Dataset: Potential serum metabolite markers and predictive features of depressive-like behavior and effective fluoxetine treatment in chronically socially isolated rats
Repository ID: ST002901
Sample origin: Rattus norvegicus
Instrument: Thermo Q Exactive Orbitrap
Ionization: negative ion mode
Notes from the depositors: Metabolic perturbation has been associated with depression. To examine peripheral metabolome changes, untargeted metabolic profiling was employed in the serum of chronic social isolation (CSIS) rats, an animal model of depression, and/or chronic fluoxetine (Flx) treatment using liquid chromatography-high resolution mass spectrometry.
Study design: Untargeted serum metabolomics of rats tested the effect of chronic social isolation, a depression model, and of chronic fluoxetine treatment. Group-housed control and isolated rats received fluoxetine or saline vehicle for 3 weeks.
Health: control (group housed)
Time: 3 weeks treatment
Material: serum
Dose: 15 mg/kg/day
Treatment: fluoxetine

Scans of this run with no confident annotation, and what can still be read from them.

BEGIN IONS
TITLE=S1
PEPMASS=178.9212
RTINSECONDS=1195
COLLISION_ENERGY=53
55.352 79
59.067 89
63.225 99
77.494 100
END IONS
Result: Reads as inorganic or metal-containing ion. A better scan would help confirm this. The spectrum may be mixed.

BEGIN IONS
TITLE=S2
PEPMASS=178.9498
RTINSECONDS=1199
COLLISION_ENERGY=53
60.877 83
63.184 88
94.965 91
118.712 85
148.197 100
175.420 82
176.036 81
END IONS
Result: Reads as inorganic or metal-containing ion. A better scan would help confirm this. The spectrum may be mixed.

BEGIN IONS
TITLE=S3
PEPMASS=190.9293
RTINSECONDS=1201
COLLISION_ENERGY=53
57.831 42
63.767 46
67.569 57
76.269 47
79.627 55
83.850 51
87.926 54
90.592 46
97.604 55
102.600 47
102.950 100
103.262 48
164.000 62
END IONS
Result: Reads as inorganic or metal-containing ion. A better scan would help confirm this.

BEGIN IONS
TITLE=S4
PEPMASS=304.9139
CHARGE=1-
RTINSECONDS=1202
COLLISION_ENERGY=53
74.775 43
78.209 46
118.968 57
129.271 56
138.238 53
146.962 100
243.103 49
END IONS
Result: Reads as inorganic or metal-containing ion. A better scan would help confirm this.

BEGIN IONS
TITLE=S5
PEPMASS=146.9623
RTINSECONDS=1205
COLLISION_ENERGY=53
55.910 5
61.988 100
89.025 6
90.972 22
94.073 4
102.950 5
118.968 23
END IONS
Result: No confident formula. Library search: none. The spectrum may be mixed.

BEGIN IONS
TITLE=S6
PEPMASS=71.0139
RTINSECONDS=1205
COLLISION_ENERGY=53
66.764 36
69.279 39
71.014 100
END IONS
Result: Tentative composition C3H3O2-. This ion alone may not settle the call.

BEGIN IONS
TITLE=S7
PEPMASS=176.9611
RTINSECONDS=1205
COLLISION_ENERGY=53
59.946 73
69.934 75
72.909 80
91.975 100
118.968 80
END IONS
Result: Reads as inorganic or metal-containing ion. The spectrum may be mixed.

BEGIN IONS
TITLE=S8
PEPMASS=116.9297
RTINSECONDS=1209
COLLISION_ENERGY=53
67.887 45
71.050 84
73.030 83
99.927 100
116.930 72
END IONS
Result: Reads as inorganic or metal-containing ion. A better scan would help confirm this. The spectrum may be mixed.

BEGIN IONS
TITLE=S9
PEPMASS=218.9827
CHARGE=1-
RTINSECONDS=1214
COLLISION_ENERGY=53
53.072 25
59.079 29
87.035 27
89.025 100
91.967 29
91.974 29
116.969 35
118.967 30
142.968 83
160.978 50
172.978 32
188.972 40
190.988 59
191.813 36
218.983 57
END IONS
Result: Reads as inorganic or metal-containing ion.

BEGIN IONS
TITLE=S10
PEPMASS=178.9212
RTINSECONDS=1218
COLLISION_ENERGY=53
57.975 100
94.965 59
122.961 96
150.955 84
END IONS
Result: Reads as inorganic or metal-containing ion. The spectrum may be mixed.

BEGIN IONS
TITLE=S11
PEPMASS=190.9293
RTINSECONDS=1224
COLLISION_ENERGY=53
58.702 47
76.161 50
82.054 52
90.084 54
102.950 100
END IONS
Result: Reads as inorganic or metal-containing ion. A better scan would help confirm this.

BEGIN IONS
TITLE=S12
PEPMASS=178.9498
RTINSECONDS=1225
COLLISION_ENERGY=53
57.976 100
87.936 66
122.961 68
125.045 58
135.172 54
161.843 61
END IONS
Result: Reads as inorganic or metal-containing ion. The spectrum may be mixed.

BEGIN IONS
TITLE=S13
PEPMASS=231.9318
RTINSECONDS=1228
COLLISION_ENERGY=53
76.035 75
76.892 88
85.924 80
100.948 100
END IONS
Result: Reads as inorganic or metal-containing ion.

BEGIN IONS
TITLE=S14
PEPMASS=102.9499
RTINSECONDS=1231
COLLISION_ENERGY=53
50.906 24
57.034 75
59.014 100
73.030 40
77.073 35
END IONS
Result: No confident formula. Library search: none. The spectrum may be mixed.

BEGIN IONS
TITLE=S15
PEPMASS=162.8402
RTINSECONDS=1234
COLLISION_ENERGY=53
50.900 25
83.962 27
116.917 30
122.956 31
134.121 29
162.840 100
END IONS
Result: Reads as inorganic or metal-containing ion.

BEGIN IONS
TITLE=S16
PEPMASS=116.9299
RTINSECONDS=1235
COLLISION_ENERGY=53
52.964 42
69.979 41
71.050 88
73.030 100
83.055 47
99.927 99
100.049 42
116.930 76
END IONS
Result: Reads as inorganic or metal-containing ion. A better scan would help confirm this. The spectrum may be mixed.

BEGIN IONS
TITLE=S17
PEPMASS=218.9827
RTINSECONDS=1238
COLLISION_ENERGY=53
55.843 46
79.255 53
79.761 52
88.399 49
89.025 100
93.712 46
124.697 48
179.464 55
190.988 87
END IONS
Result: Reads as inorganic or metal-containing ion. A better scan would help confirm this.

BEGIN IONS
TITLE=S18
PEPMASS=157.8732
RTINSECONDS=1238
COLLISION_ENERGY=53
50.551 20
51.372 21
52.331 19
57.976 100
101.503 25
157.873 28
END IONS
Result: Reads as inorganic or metal-containing ion. A better scan would help confirm this.

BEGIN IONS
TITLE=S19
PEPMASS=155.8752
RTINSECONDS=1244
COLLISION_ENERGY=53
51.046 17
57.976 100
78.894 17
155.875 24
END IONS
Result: Reads as inorganic or metal-containing ion. A better scan would help confirm this.
